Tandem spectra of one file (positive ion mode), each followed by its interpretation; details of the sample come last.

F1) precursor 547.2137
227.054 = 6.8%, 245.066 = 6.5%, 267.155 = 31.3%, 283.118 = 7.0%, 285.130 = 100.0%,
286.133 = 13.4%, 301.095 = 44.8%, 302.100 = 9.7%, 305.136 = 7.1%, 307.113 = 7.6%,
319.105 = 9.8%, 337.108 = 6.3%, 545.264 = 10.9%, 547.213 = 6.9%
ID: Tentative formulas, best first: C26H36NaO11+ 0.19. Observed at 207 s.

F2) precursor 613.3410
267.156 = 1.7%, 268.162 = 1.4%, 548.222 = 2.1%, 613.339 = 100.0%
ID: Composition C26H54NaO14+; not identified further. Another ion of the same compound would help confirm this. Observed at 205 s.

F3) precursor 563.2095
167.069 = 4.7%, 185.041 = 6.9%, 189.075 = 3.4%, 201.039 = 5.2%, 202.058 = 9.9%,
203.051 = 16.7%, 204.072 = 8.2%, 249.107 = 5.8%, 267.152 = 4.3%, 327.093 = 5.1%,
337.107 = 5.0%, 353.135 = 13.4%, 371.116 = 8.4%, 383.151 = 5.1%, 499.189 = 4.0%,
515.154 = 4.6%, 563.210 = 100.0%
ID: Best ion formula, uncertain: C26H36NaO12+. Estimated probability 0.75. Observed at 189 s.
Peak assignments: 185.041: C6H10NaO5+ | 337.107: C18H18NaO5+ | 353.135: C19H22NaO5+ | 563.210: C26H36NaO12+ precursor

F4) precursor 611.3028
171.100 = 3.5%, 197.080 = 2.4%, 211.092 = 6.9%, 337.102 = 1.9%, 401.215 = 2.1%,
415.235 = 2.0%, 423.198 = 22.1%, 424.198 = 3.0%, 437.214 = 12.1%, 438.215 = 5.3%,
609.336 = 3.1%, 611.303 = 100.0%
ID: Best ion formula, uncertain: C29H48NaO12+. Observed at 328 s.
Peak assignments: 171.100: C7H16NaO3+ | 211.092: C9H16NaO4+ | 611.303: C29H48NaO12+ precursor

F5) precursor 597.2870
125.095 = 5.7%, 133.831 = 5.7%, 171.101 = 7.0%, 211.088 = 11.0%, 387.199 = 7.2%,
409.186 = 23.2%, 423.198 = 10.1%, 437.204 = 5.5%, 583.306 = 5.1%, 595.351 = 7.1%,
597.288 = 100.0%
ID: Best ion formula, uncertain: C28H46NaO12+. Observed at 319 s.

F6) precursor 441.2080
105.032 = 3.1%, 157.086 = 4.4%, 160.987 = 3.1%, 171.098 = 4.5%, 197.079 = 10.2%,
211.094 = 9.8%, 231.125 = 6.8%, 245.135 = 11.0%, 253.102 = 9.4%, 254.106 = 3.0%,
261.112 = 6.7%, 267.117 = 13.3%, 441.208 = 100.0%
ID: Composition C20H34NaO9+; not identified further. Likely class: Glycerolipids. Estimated probability 1.00. Observed at 270 s.
Peak assignments: 157.086: C8H13O3+ | 171.098: C7H16NaO3+ | 197.079: C8H14NaO4+ | 211.094: C9H16NaO4+ | 231.125: C11H19O5+ | 245.135: C10H22NaO5+ | 253.102: C11H18NaO5+ | 261.112: C13H18NaO4+ | 441.208: C20H34NaO9+ precursor

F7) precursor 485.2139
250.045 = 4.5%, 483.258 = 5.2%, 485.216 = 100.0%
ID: Best ion formula, uncertain: C25H34NaO8+. Another ion of the same compound would help confirm this. Observed at 249 s.

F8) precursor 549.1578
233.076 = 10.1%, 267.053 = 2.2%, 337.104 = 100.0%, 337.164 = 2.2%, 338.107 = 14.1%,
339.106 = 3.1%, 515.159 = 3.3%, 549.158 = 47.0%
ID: [M+Na]+ of C24H30O13; a weak lead is COc1cc(C(=O)OCC2OC(Oc3cc(OC)c(OC)c(OC)c3)C(O)C(O)C2O)cc(OC)c1O or something close to it. Another ion of the same compound would help confirm this. Estimated probability 0.52. Observed at 224 s.
Peak assignments: 337.104: C18H18NaO5+ | 549.158: C24H30NaO13+ precursor

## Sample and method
Source: Homo sapiens
MS platform: maXis
Preparation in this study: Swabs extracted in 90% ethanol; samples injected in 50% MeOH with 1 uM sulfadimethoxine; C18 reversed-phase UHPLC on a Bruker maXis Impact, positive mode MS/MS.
Sample metadata: clinical group: pregnant; treatment: before probiotic supplement; method: C18 RP-UHPLC, positive, Bruker maXis Impact; material: vaginal swab
Title: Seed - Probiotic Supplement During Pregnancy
